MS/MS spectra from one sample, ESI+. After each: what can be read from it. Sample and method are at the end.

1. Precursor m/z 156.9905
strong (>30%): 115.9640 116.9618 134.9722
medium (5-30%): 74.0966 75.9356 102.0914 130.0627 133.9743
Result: Reads as inorganic or metal-containing ion. (p = 0.80). Energy setting: 28.

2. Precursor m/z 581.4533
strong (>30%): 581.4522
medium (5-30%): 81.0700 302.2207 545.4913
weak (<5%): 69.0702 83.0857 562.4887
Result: Best ion formula, uncertain: C36H62NaO4+. Another ion of the same compound would help confirm this. (p = 0.79). Energy setting: 28.

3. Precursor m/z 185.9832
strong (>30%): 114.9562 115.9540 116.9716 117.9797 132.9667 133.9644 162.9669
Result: Reads as inorganic or metal-containing ion. (p = 0.80). Energy setting: 28.

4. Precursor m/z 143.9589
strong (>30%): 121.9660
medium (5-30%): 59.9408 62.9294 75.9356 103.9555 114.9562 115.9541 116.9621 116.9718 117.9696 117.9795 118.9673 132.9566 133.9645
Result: Reads as inorganic or metal-containing ion. (p = 0.80). Energy setting: 28.

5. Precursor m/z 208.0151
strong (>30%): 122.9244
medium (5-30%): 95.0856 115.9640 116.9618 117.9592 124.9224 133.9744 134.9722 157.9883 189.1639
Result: Reads as inorganic or metal-containing ion. (p = 0.65). Energy setting: 28.

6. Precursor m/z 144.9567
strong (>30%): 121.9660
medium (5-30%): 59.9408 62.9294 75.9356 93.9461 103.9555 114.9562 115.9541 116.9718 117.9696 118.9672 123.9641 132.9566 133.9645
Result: Reads as inorganic or metal-containing ion. (p = 0.80). Energy setting: 28.

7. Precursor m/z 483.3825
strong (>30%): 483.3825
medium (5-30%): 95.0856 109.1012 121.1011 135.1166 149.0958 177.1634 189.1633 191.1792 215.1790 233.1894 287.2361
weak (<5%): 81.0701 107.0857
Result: Best ion formula, uncertain: C32H51O3+. The call may need more than this one scan. (p = 0.83). Energy setting: 28.

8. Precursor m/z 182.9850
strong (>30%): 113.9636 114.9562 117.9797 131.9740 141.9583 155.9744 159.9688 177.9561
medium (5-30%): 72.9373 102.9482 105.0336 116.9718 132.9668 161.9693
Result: Reads as inorganic or metal-containing ion. (p = 0.65). Energy setting: 28.

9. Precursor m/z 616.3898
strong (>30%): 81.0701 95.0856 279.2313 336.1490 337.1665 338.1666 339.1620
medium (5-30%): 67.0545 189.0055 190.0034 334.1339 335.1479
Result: Fragments with one fitting formula: 95.0856 C7H11+, 81.0701 C6H9+, 67.0545 C5H7+. Energy setting: 28.

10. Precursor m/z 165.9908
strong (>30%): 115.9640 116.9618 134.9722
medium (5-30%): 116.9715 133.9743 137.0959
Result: Reads as inorganic or metal-containing ion. (p = 0.80). Energy setting: 28.

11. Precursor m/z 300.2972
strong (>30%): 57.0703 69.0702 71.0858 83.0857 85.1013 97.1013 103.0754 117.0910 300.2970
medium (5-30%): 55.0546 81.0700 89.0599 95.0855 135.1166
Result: Likely formula C19H38O2 ([M+H]+, ion C19H39O2+). Class: Fatty Acyls. What was isolated is the M+1 isotope of that ion. (p = 0.91). Energy setting: 28.

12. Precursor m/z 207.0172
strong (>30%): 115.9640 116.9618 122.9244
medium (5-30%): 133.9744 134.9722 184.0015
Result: Reads as inorganic or metal-containing ion. (p = 0.65). Energy setting: 28.

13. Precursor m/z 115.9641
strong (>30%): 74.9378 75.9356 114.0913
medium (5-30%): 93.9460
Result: Reads as inorganic or metal-containing ion. (p = 0.65). Energy setting: 28.

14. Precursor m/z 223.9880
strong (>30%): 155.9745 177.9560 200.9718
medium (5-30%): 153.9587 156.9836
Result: Reads as inorganic or metal-containing ion. (p = 0.80). Energy setting: 28.

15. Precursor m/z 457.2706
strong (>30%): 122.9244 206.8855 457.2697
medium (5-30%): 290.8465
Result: Composition C26H42KO4+; not identified further. Another ion of the same compound would help confirm this. Energy setting: 28.
